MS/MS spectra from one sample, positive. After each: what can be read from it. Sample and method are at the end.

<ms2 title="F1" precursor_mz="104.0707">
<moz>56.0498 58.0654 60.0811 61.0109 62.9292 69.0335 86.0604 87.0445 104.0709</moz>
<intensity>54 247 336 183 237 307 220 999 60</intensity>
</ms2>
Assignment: Tentatively gamma-Aminobutyric acid, NCCCC(=O)O (C4H9NO2, [M+H]+). The spectrum may be mixed. Elutes at 5.9 min. CE 30.
Candidates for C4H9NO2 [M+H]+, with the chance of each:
gamma-Aminobutyric acid, NCCCC(=O)O: 57%
3-Aminobutanoic acid, CC(N)CC(=O)O: 4%
not listed: 39%
Peak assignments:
m/z 56.0498 C3H6N+ (CH4O2 lost)
m/z 58.0654 C3H8N+ (CH2O2 lost)
m/z 60.0811 C3H10N+ (CO2 lost)
m/z 69.0335 C4H5O+ (H2O + NH3 lost)
m/z 86.0604 C4H8NO+ (H2O lost)
m/z 87.0445 C4H7O2+ (NH3 lost)
m/z 104.0709 C4H10NO2+ (precursor)

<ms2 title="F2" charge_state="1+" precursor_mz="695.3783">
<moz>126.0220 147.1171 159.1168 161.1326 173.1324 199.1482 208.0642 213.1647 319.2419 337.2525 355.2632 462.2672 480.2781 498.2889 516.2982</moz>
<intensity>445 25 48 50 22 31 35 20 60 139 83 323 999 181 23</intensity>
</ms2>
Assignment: Likely formula C32H55NO12S ([M+NH4]+, ion C32H59N2O12S+). Elutes at 5.9 min. CE 30.

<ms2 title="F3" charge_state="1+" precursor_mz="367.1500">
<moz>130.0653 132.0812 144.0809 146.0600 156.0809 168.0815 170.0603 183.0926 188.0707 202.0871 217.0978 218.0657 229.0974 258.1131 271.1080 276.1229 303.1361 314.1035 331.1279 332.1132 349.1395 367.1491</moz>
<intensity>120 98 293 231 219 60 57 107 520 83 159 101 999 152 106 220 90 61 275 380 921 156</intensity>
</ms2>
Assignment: Likely 1-beta-D-Glucopyranosyl-L-tryptophan, NC(Cc1cn(C2OC(CO)C(O)C(O)C2O)c2ccccc12)C(=O)O or a close isomer (C17H22N2O7, [M+H]+). Elutes at 5.9 min. CE 30.
Candidates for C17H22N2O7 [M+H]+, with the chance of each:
Tryptophan 2-C-mannoside, NC(Cc1c(C2OC(CO)C(O)C(O)C2O)[nH]c2ccccc12)C(=O)O: 30%
1-beta-D-Glucopyranosyl-L-tryptophan, NC(Cc1cn(C2OC(CO)C(O)C(O)C2O)c2ccccc12)C(=O)O: 22%
O=C(O)C1Cc2c([nH]c3ccccc23)C(C(O)C(O)C(O)C(O)CO)N1: 3%
not listed: 45%
Peak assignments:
m/z 130.0653 C9H8N+
m/z 132.0812 C9H10N+
m/z 144.0809 C10H10N+
m/z 146.0600 C9H8NO+
m/z 156.0809 C11H10N+
m/z 168.0815 C12H10N+
m/z 170.0603 C11H8NO+
m/z 183.0926 C12H11N2+
m/z 188.0707 C11H10NO2+
m/z 202.0871 C12H12NO2+
m/z 217.0978 C12H13N2O2+
m/z 218.0657 C8H12NO6+
m/z 229.0974 C13H13N2O2+
m/z 258.1131 C15H16NO3+
m/z 271.1080 C15H15N2O3+ (C2H8O4 lost)
m/z 276.1229 C15H18NO4+ (C2H5NO3 lost)
m/z 314.1035 C17H16NO5+ (2 H2O + NH3 lost)
m/z 332.1132 C17H18NO6+ (H2O + NH3 lost)
m/z 349.1395 C17H21N2O6+ (H2O lost)
m/z 367.1491 C17H23N2O7+ (precursor)

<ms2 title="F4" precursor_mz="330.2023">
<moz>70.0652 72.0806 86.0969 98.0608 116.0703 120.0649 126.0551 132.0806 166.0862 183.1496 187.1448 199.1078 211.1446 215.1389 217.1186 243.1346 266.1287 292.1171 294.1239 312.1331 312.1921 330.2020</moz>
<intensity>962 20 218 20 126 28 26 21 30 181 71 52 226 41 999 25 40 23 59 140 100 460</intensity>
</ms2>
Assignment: [M+H]+ of C15H27N3O5; a weak lead is Ile-Pro-Thr, CCC(C)C(N)C(=O)N1CCCC1C(=O)NC(C(=O)O)C(C)O or something close to it. Likely class: Carboxylic acids and derivatives. Elutes at 5.9 min. CE 30.
Candidates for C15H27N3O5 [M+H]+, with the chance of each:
Ile-Pro-Thr, CCC(C)C(N)C(=O)N1CCCC1C(=O)NC(C(=O)O)C(C)O: 60%
Leu-Pro-Thr, CC(C)CC(N)C(=O)N1CCCC1C(=O)NC(C(=O)O)C(C)O: 12%
not listed: 28%
Peak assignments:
m/z 70.0652 C4H8N+
m/z 86.0969 C5H12N+
m/z 116.0703 C5H10NO2+
m/z 183.1496 C10H19N2O+
m/z 187.1448 C9H19N2O2+
m/z 199.1078 C9H15N2O3+
m/z 211.1446 C11H19N2O2+
m/z 215.1389 C10H19N2O3+
m/z 217.1186 C9H17N2O4+
m/z 312.1921 C15H26N3O4+ (H2O lost)
m/z 330.2020 C15H28N3O5+ (precursor)

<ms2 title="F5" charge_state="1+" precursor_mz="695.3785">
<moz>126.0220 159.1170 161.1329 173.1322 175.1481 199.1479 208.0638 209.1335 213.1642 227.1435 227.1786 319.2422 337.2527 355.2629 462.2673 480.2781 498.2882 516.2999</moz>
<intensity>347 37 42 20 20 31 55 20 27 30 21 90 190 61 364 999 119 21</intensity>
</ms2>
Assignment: Likely formula C32H55NO12S ([M+NH4]+, ion C32H59N2O12S+). Elutes at 6.0 min. CE 30.

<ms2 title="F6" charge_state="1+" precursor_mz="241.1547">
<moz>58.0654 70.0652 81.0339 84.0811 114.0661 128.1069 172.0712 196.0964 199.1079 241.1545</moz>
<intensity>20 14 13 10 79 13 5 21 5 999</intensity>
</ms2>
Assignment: Composition C12H21N2O3+; not identified further. A better scan would help confirm this. Elutes at 6.0 min. CE 30.
Peak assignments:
m/z 58.0654 C3H8N+
m/z 70.0652 C4H8N+
m/z 81.0339 C5H5O+
m/z 84.0811 C5H10N+
m/z 128.1069 C7H14NO+
m/z 196.0964 C10H14NO3+ (C2H7N lost)
m/z 199.1079 C9H15N2O3+ (C3H6 lost)
m/z 241.1545 C12H21N2O3+ (precursor)

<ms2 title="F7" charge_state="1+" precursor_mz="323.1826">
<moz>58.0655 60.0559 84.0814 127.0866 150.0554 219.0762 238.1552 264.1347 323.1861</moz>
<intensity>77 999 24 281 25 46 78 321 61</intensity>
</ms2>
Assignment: Best ion formula, uncertain: C14H23N6O3+. Elutes at 6.1 min. CE 30.
Peak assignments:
m/z 58.0655 C3H8N+
m/z 127.0866 C6H11N2O+
m/z 219.0762 C11H11N2O3+
m/z 238.1552 C12H20N3O2+ (C2H3N3O lost)
m/z 264.1347 C13H18N3O3+ (CH5N3 lost)
m/z 323.1861 C14H23N6O3+ (precursor)

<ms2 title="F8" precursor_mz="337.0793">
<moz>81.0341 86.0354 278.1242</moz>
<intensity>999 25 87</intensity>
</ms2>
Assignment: Likely formula C11H17N2O8P ([M+H]+, ion C11H18N2O8P+). A better scan would help confirm this. Elutes at 6.1 min. CE 30.
Candidates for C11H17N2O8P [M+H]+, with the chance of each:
COP(=O)(O)OCC1OC(n2cc(C)c(=O)[nH]c2=O)CC1O: 9%
COC1CC(n2cc(C)c(=O)[nH]c2=O)OC1COP(=O)(O)O: 9%
Cc1cn(C2CC(O)C(COCP(=O)(O)O)O2)c(=O)[nH]c1=O: 3%
not listed: 79%
Peak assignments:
m/z 81.0341 C5H5O+

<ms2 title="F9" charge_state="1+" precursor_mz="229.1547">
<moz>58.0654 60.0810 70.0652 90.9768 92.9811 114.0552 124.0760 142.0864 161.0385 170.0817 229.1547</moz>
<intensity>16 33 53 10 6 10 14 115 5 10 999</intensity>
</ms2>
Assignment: [M]+ of C11H21N2O3, probably Tmap, CC(C(=O)N1CCCC1C(=O)[O-])[N+](C)(C)C. Likely class: Carboxylic acids and derivatives. Elutes at 6.2 min. CE 30.
Candidates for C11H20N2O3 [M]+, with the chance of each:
Tmap, CC(C(=O)N1CCCC1C(=O)[O-])[N+](C)(C)C: 70%
not listed: 30%
Peak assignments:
m/z 58.0654 C3H8N+
m/z 60.0810 C3H10N+ protonated trimethylamine
m/z 70.0652 C4H8N+ pyrrolinium (proline/pyrrolidine immonium)
m/z 114.0552 C5H8NO2+
m/z 124.0760 C7H10NO+
m/z 142.0864 C7H12NO2+ (C4H9NO lost)
m/z 170.0817 C8H12NO3+ (C3H9N lost)
m/z 229.1547 C11H21N2O3+ (precursor)

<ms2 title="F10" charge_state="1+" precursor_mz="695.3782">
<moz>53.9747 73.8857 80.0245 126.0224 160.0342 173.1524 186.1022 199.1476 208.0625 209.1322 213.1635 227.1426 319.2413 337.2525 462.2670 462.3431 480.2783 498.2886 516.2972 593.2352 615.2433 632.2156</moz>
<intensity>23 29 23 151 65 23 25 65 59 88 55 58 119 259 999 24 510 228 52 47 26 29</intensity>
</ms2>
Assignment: Composition C32H59N2O12S+; not identified further. Elutes at 6.2 min. CE 30.

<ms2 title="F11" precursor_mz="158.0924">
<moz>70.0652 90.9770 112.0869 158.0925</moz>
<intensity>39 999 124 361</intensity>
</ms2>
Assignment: Composition C6H12N3O2+; not identified further. Some main peaks are unassigned, so the spectrum may be mixed. Elutes at 6.2 min. CE 30.

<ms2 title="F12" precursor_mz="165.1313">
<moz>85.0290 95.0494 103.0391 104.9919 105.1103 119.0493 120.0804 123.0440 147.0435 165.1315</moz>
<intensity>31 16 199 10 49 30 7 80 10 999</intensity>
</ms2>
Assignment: Losses from the precursor: C2H4O2 to 105.1103. Formula: undetermined. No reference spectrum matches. Elutes at 6.2 min. CE 30.

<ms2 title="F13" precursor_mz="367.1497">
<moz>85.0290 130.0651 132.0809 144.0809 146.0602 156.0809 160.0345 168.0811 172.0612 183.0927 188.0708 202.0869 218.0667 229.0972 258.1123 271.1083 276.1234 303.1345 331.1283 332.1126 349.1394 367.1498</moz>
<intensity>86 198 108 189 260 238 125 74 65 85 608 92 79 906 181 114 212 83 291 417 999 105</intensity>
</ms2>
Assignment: Likely 1-beta-D-Glucopyranosyl-L-tryptophan, NC(Cc1cn(C2OC(CO)C(O)C(O)C2O)c2ccccc12)C(=O)O or a close isomer (C17H22N2O7, [M+H]+). Elutes at 6.2 min. CE 30.
Candidates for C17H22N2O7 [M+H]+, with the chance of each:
Tryptophan 2-C-mannoside, NC(Cc1c(C2OC(CO)C(O)C(O)C2O)[nH]c2ccccc12)C(=O)O: 30%
1-beta-D-Glucopyranosyl-L-tryptophan, NC(Cc1cn(C2OC(CO)C(O)C(O)C2O)c2ccccc12)C(=O)O: 22%
O=C(O)C1Cc2c([nH]c3ccccc23)C(C(O)C(O)C(O)C(O)CO)N1: 3%
not listed: 45%
Peak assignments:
m/z 85.0290 C4H5O2+
m/z 130.0651 C9H8N+
m/z 132.0809 C9H10N+
m/z 144.0809 C10H10N+
m/z 146.0602 C9H8NO+
m/z 156.0809 C11H10N+
m/z 168.0811 C12H10N+
m/z 172.0612 C7H10NO4+
m/z 183.0927 C12H11N2+
m/z 188.0708 C11H10NO2+
m/z 202.0869 C12H12NO2+
m/z 218.0667 C8H12NO6+
m/z 229.0972 C13H13N2O2+
m/z 258.1123 C15H16NO3+
m/z 271.1083 C15H15N2O3+ (C2H8O4 lost)
m/z 276.1234 C15H18NO4+ (C2H5NO3 lost)
m/z 303.1345 C16H19N2O4+ (CH2O2 + H2O lost)
m/z 331.1283 C17H19N2O5+ (2 H2O lost)
m/z 332.1126 C17H18NO6+ (H2O + NH3 lost)
m/z 349.1394 C17H21N2O6+ (H2O lost)
m/z 367.1498 C17H23N2O7+ (precursor)

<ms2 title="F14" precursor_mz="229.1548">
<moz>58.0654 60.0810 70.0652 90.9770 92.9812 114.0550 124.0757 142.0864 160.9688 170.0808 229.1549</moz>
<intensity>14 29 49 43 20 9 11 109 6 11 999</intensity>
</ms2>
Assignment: Tentatively Tmap, CC(C(=O)N1CCCC1C(=O)[O-])[N+](C)(C)C (C11H21N2O3, [M]+). Likely class: Carboxylic acids and derivatives. Elutes at 6.2 min. CE 30.
Candidates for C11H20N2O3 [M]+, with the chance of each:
Tmap, CC(C(=O)N1CCCC1C(=O)[O-])[N+](C)(C)C: 69%
not listed: 31%
Peak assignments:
m/z 58.0654 C3H8N+
m/z 60.0810 C3H10N+
m/z 70.0652 C4H8N+
m/z 114.0550 C5H8NO2+
m/z 124.0757 C7H10NO+
m/z 142.0864 C7H12NO2+ (C4H9NO lost)
m/z 170.0808 C8H12NO3+ (C3H9N lost)
m/z 229.1549 C11H21N2O3+ (precursor)

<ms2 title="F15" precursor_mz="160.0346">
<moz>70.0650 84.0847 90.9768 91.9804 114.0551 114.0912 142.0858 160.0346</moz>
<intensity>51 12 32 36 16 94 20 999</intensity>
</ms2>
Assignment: Formula: undetermined. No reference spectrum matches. Elutes at 6.3 min. CE 30.

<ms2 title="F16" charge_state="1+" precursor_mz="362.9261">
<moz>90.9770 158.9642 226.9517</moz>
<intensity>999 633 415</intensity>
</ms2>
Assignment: Reads as inorganic or metal-containing ion. Elutes at 6.3 min. CE 30.

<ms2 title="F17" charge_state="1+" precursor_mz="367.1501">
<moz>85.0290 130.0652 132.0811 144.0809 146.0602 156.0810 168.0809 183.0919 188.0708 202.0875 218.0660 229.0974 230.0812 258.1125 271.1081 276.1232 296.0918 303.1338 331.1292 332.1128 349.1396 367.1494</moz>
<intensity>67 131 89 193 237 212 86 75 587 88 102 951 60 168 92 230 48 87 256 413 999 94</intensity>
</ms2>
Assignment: Likely 1-beta-D-Glucopyranosyl-L-tryptophan, NC(Cc1cn(C2OC(CO)C(O)C(O)C2O)c2ccccc12)C(=O)O or a close isomer (C17H22N2O7, [M+H]+). Elutes at 6.3 min. CE 30.
Candidates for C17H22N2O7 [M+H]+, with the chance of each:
Tryptophan 2-C-mannoside, NC(Cc1c(C2OC(CO)C(O)C(O)C2O)[nH]c2ccccc12)C(=O)O: 30%
1-beta-D-Glucopyranosyl-L-tryptophan, NC(Cc1cn(C2OC(CO)C(O)C(O)C2O)c2ccccc12)C(=O)O: 22%
O=C(O)C1Cc2c([nH]c3ccccc23)C(C(O)C(O)C(O)C(O)CO)N1: 3%
not listed: 45%
Peak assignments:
m/z 85.0290 C4H5O2+
m/z 130.0652 C9H8N+
m/z 132.0811 C9H10N+
m/z 144.0809 C10H10N+
m/z 146.0602 C9H8NO+
m/z 156.0810 C11H10N+
m/z 168.0809 C12H10N+
m/z 183.0919 C12H11N2+
m/z 188.0708 C11H10NO2+
m/z 218.0660 C8H12NO6+
m/z 229.0974 C13H13N2O2+
m/z 230.0812 C13H12NO3+
m/z 258.1125 C15H16NO3+
m/z 271.1081 C15H15N2O3+ (C2H8O4 lost)
m/z 276.1232 C15H18NO4+ (C2H5NO3 lost)
m/z 296.0918 C17H14NO4+ (H9NO3 lost)
m/z 303.1338 C16H19N2O4+ (CH2O2 + H2O lost)
m/z 331.1292 C17H19N2O5+ (2 H2O lost)
m/z 332.1128 C17H18NO6+ (H2O + NH3 lost)
m/z 349.1396 C17H21N2O6+ (H2O lost)
m/z 367.1494 C17H23N2O7+ (precursor)

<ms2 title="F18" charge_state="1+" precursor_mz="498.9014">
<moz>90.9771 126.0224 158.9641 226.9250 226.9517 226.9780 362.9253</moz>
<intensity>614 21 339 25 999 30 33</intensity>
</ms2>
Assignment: Likely salt cluster ion: C7H3O10F6Na6+. Elutes at 6.3 min. CE 30.

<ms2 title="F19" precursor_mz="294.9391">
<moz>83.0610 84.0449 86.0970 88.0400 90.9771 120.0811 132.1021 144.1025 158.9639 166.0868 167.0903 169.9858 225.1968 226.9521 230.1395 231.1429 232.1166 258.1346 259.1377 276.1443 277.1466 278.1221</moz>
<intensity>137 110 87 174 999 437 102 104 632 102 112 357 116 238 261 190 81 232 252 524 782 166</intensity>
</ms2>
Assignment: Small ions: 84.0449 C4H6NO+. Formula: undetermined. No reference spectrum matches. Elutes at 6.3 min. CE 30.

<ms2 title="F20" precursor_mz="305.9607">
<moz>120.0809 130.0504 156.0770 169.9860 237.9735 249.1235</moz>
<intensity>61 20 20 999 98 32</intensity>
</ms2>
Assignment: Reads as inorganic or metal-containing ion. Elutes at 6.3 min. CE 30.

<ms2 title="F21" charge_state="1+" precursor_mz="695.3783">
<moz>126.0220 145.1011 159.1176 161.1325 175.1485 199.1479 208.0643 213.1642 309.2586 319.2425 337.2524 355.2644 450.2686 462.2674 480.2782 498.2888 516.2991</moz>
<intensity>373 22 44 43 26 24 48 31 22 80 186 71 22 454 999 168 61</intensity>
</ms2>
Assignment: Likely formula C32H55NO12S ([M+NH4]+, ion C32H59N2O12S+). Elutes at 6.3 min. CE 30.

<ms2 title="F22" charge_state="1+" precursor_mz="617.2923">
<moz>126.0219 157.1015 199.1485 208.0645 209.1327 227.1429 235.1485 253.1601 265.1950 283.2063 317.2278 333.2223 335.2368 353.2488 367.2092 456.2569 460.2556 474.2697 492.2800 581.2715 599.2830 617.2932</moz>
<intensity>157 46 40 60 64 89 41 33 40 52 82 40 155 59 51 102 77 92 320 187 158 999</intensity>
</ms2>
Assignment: Losses from the precursor: H2O to 599.2830, 2 H2O to 581.2715. Small ions: 157.1015 C12H13+. Formula: undetermined. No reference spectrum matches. Elutes at 6.3 min. CE 30.

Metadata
Acquired on: Thermo Q Exactive HF hybrid Orbitrap
Preparation in this study: Intestinal content lysed in acetonitrile/methanol/ammonium bicarbonate, protein precipitated with methanol, MTBE liquid-liquid extraction, hydrophilic phase analysed by HILIC ( XBridge BEH Amide) on Q Exactive HF, positive mode.
This injection: run type: pooled QC; material: Feces; chromatography: HILIC; XBridge BEH Amide (100 x 2.1mm,2.5um)
Study: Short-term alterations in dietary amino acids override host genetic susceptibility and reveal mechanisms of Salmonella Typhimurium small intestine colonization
